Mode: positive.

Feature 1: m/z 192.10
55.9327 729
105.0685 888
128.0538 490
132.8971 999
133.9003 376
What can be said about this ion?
Likely inorganic or metal-containing ion. A better scan would help confirm this. Estimated probability 0.78. Observed at 374 s.

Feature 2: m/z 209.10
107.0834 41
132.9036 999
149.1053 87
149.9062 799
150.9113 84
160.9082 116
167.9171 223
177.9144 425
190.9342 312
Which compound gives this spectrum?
Likely inorganic or metal-containing ion. Estimated probability 0.80. Observed at 375 s.

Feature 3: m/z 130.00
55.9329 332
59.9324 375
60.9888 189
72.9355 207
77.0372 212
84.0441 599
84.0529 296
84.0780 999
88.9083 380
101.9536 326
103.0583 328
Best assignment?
Likely inorganic or metal-containing ion. Estimated probability 0.80. Observed at 375 s.

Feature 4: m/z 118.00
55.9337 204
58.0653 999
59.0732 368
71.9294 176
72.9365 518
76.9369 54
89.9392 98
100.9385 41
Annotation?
Likely inorganic or metal-containing ion. Estimated probability 0.80. Observed at 375 s.

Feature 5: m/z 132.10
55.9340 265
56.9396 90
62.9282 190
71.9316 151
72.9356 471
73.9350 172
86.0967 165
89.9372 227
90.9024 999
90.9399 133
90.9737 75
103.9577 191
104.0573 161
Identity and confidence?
No formula scored well. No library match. The spectrum may be mixed. Observed at 377 s.

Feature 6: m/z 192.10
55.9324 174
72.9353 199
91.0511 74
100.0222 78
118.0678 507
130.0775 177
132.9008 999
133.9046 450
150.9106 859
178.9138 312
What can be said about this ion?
Likely inorganic or metal-containing ion. Estimated probability 0.80. Observed at 376 s.

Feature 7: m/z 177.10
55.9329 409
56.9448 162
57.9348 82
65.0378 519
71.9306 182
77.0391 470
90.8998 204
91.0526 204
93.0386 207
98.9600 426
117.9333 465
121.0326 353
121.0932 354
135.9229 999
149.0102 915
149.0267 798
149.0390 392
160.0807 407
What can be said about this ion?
Likely inorganic or metal-containing ion. A better scan would help confirm this. Estimated probability 0.78. Observed at 374 s.

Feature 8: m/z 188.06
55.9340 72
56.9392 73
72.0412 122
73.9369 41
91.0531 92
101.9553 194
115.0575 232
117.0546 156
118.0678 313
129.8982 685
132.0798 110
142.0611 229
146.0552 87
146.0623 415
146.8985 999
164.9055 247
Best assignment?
Likely inorganic or metal-containing ion. A better scan would help confirm this. Estimated probability 0.78. Observed at 376 s.

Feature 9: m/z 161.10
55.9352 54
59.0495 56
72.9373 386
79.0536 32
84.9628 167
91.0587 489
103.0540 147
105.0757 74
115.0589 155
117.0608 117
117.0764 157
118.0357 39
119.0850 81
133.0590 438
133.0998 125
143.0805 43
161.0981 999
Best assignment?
Likely inorganic or metal-containing ion. A better scan would help confirm this. Estimated probability 0.78. Observed at 374 s.

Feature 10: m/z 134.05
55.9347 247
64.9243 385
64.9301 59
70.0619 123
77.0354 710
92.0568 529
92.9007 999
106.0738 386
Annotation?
Likely inorganic or metal-containing ion. A better scan would help confirm this. Estimated probability 0.78. Observed at 376 s.

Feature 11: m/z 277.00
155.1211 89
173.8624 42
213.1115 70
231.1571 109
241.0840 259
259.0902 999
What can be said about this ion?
Likely inorganic or metal-containing ion. A better scan would help confirm this. Estimated probability 0.78. Observed at 375 s.

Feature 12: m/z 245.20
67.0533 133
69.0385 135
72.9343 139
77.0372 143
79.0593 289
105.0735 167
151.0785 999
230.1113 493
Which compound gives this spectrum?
Likely inorganic or metal-containing ion. A better scan would help confirm this. Estimated probability 0.78. Observed at 375 s.

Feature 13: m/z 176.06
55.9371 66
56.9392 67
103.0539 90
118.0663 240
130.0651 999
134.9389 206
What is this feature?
Likely inorganic or metal-containing ion. A better scan would help confirm this. Estimated probability 0.78. Observed at 376 s.

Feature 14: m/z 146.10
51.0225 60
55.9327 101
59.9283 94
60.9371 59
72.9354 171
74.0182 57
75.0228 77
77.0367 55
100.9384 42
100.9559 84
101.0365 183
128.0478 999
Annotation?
Likely inorganic or metal-containing ion. A better scan would help confirm this. Estimated probability 0.78. Observed at 377 s.

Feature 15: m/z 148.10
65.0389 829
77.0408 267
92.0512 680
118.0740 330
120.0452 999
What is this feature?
Likely inorganic or metal-containing ion. A better scan would help confirm this. Estimated probability 0.77. Observed at 376 s.

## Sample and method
Species: Mus musculus
Acquired on: ABI Sciex 5600 TripleTOF
Preparation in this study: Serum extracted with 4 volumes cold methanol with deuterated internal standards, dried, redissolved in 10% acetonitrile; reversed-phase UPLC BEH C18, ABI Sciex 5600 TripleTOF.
Treatment: none (chow diet)
Genotype: wild type
Material: serum
Run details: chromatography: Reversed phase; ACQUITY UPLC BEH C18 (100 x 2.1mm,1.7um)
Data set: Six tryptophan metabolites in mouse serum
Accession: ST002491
